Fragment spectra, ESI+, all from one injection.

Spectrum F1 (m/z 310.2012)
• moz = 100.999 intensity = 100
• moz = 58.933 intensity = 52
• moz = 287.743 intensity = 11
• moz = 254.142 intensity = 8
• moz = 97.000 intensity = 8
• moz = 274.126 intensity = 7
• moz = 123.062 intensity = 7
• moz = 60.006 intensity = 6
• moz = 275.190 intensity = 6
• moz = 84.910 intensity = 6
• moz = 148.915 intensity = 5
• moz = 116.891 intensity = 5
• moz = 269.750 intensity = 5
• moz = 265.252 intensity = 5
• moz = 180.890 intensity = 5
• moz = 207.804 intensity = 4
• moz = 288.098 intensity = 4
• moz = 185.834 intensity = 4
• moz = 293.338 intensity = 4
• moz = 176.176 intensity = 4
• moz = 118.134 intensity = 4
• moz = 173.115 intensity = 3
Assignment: Tentative composition C17H28NO4+. Some main peaks are unassigned, so the spectrum may be mixed. It comes off at 3417 s.

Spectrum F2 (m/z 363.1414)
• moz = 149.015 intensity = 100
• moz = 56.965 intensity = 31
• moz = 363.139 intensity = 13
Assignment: Tentative composition C17H24NaO7+. Some main peaks are unassigned, so the spectrum may be mixed. It comes off at 3418 s.

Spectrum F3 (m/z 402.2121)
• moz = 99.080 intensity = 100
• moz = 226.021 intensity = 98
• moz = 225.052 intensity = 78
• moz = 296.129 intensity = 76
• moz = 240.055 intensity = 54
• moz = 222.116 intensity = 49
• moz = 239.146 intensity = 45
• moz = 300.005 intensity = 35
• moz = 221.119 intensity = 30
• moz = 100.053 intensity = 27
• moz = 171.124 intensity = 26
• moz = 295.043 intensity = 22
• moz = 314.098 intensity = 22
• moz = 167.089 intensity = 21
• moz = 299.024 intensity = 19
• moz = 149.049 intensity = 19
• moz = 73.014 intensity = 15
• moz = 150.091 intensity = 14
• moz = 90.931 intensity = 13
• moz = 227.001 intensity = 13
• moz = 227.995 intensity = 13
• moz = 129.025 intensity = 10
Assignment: Tentative composition C19H32NO8+. Some main peaks are unassigned, so the spectrum may be mixed. It comes off at 3418 s.

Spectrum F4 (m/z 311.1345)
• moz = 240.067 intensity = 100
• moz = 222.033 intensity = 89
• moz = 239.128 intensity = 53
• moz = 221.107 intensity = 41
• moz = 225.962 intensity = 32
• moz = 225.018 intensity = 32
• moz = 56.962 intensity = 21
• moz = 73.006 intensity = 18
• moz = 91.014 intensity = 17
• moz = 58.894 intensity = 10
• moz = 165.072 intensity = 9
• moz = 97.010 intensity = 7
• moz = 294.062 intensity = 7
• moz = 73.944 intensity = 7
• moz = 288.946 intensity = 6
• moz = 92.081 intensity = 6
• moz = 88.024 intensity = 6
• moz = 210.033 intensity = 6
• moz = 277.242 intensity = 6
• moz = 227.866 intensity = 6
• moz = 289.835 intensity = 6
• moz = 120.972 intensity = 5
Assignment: Likely siloxane background ion. This scan alone may not settle the call. It comes off at 3418 s.

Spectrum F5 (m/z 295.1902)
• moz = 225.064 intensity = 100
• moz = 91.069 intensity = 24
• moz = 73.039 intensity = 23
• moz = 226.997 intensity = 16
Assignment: Likely siloxane background ion. This scan alone may not settle the call. It comes off at 3418 s.

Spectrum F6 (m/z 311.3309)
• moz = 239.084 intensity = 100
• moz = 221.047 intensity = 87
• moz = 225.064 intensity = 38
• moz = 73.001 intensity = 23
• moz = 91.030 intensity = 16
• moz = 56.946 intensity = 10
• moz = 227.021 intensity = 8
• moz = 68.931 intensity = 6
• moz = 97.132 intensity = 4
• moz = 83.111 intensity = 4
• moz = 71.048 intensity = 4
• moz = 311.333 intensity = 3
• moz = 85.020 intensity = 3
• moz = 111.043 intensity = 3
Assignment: Likely siloxane background ion. This scan alone may not settle the call. It comes off at 3418 s.

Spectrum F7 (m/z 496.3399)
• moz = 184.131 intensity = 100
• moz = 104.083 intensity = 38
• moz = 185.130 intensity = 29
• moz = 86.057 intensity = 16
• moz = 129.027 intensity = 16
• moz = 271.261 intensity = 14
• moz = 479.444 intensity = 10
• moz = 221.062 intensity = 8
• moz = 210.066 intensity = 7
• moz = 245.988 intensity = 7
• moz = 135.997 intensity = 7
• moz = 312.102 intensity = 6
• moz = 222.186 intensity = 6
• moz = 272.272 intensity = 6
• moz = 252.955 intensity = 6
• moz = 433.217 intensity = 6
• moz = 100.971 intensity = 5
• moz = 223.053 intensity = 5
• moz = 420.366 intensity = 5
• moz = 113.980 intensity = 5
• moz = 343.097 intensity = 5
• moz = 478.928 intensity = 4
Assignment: Tentative composition C24H51NO7P+. This scan alone may not settle the call. Some main peaks are unassigned, so the spectrum may be mixed. It comes off at 3418 s.

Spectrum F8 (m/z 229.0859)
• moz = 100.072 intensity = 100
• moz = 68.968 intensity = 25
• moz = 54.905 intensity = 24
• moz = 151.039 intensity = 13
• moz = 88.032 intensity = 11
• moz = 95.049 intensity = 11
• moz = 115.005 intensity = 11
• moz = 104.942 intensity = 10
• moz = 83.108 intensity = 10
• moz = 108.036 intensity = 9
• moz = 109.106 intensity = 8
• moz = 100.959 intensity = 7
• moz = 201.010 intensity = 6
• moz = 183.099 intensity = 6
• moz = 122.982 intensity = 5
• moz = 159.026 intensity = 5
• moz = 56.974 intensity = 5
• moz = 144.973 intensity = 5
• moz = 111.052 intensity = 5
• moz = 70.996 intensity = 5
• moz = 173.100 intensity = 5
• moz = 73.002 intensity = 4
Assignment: Losses from the precursor: C6H6 to 151.039. No confident formula. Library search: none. It comes off at 3419 s.

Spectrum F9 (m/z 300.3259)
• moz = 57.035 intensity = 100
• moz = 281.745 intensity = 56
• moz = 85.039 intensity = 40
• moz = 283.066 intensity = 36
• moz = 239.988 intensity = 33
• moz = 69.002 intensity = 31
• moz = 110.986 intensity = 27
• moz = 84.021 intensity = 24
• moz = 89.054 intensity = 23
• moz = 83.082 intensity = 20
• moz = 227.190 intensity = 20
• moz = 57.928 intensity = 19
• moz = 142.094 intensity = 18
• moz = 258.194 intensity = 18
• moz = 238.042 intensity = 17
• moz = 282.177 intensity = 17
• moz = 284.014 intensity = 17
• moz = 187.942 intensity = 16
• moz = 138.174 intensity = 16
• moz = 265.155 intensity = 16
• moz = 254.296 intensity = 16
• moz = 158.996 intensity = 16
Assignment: No confident formula. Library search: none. It comes off at 3419 s.

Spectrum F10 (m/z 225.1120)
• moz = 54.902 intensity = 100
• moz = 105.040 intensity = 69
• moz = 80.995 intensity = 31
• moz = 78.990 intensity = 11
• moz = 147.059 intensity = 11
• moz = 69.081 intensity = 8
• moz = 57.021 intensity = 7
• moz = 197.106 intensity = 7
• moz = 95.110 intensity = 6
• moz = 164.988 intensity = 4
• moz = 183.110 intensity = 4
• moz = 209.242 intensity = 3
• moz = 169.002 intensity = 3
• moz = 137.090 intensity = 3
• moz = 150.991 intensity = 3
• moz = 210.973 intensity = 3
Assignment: The ion is C12H17O4+. This scan alone may not settle the call. It comes off at 3419 s.

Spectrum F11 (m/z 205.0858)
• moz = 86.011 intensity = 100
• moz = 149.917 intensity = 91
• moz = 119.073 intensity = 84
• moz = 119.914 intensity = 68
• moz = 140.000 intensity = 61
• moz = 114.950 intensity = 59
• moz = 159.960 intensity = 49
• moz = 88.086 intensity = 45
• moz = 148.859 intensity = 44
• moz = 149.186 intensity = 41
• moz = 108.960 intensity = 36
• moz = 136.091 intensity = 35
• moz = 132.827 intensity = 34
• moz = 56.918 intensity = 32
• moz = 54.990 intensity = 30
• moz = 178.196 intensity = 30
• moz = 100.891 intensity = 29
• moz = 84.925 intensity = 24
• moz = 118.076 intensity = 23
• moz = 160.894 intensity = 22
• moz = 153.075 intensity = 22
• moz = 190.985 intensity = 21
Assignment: No confident formula. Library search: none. It comes off at 3419 s.

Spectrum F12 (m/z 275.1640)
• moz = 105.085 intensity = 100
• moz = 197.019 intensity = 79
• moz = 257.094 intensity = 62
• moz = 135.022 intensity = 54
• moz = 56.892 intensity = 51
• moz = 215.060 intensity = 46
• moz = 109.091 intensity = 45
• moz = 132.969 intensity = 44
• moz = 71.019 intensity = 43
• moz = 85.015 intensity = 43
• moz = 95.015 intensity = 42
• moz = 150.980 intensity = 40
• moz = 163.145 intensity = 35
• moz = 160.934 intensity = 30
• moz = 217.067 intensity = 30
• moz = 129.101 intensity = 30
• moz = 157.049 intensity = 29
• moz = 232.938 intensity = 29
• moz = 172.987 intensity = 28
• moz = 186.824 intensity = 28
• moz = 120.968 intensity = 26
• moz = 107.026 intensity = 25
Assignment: No confident formula. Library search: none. It comes off at 3420 s.

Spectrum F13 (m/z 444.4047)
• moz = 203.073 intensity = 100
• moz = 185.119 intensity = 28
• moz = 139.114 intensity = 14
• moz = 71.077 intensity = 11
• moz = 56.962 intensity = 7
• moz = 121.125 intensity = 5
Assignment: The ion is C26H54NO4+. This scan alone may not settle the call. It comes off at 3420 s.

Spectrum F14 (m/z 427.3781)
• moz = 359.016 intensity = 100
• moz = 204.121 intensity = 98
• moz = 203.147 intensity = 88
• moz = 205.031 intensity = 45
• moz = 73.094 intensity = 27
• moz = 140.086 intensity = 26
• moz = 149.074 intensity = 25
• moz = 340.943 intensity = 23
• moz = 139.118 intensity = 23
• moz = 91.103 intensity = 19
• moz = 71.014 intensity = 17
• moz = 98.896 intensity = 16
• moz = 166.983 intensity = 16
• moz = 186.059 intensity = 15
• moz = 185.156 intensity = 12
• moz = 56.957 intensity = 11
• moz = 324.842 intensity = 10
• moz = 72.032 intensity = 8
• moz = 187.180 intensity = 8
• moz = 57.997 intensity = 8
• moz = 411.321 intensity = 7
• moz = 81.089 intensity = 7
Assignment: The ion is C26H51O4+. This scan alone may not settle the call. Some main peaks are unassigned, so the spectrum may be mixed. It comes off at 3421 s.

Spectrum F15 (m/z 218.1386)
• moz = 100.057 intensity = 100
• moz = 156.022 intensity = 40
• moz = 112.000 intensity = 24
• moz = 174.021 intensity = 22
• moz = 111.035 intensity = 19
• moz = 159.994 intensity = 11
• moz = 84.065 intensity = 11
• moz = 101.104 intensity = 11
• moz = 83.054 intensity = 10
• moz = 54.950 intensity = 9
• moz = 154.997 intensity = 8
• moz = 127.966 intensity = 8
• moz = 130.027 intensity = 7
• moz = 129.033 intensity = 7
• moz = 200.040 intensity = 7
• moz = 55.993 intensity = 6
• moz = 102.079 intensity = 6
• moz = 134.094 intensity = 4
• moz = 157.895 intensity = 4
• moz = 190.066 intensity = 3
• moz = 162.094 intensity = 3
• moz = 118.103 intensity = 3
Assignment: Tentative composition C10H20NO4+. Some main peaks are unassigned, so the spectrum may be mixed. It comes off at 3421 s.

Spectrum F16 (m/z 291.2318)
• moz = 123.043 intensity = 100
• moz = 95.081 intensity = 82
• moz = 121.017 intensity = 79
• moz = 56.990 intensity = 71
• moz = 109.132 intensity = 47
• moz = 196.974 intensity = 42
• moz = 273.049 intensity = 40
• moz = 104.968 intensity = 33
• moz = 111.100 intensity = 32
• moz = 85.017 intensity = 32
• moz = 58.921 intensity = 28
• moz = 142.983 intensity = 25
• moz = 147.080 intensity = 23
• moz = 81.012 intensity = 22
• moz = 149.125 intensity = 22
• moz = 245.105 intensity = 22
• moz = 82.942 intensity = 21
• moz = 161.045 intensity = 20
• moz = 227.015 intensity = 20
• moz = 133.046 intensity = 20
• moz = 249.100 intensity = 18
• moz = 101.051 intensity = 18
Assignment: The ion is C19H31O2+. Some main peaks are unassigned, so the spectrum may be mixed. It comes off at 3421 s.

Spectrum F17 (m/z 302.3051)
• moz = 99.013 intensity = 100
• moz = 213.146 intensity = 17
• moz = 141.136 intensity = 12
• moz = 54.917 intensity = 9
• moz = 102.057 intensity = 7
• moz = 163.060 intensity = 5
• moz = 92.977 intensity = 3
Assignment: Tentative composition C18H40NO2+. Some main peaks are unassigned, so the spectrum may be mixed. It comes off at 3421 s.

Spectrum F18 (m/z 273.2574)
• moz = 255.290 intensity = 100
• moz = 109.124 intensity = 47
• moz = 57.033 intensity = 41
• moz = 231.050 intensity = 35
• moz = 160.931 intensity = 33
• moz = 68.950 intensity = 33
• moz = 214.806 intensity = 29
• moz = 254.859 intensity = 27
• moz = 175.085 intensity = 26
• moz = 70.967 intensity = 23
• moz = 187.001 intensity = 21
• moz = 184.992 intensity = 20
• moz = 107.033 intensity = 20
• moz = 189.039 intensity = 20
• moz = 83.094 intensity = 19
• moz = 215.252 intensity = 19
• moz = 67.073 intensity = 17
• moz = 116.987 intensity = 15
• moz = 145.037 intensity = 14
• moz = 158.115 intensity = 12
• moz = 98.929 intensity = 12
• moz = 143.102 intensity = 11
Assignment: No confident formula. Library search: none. It comes off at 3421 s.

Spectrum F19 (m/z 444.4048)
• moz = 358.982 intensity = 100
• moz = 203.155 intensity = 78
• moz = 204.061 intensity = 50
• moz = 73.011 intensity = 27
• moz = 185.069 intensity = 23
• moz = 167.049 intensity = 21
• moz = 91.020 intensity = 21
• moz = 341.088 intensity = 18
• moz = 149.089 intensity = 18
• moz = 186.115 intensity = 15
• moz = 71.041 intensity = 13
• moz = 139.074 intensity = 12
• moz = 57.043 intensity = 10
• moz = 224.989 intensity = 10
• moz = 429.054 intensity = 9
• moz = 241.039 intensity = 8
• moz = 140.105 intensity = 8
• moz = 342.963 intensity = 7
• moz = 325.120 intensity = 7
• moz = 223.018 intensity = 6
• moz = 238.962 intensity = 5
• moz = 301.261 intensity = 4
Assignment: Tentative composition C26H54NO4+. Some main peaks are unassigned, so the spectrum may be mixed. It comes off at 3422 s.

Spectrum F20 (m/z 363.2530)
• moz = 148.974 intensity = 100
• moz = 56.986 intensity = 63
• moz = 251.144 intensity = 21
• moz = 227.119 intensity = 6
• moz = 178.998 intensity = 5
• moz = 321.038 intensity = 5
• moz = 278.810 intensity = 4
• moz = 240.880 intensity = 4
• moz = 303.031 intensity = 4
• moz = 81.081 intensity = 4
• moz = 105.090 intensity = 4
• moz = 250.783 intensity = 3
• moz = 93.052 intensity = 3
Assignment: Tentative composition C22H35O4+. Some main peaks are unassigned, so the spectrum may be mixed. It comes off at 3422 s.

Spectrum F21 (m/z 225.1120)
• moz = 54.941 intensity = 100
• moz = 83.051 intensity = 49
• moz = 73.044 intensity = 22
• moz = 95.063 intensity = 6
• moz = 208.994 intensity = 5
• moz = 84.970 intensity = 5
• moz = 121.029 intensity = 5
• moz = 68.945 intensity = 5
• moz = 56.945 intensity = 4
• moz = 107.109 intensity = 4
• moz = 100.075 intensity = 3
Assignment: The ion is C12H17O4+. This scan alone may not settle the call. Some main peaks are unassigned, so the spectrum may be mixed. It comes off at 3422 s.

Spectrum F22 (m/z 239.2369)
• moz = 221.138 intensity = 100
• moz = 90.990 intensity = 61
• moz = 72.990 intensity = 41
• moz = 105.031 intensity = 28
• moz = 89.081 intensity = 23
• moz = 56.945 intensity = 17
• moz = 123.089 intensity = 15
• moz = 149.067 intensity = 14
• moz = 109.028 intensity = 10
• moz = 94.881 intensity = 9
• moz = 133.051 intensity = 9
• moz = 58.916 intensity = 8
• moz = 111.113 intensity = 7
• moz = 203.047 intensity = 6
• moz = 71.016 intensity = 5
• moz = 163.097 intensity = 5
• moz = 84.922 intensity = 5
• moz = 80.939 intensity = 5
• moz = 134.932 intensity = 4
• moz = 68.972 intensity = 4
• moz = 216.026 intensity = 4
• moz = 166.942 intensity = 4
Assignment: No confident formula. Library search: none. It comes off at 3422 s.

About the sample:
Organism or sample type: Homo sapiens
Acquired on: Orbitrap Eclipse
Material: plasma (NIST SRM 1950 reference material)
Method: MS/MS in quadrupole linear ion trap
Title: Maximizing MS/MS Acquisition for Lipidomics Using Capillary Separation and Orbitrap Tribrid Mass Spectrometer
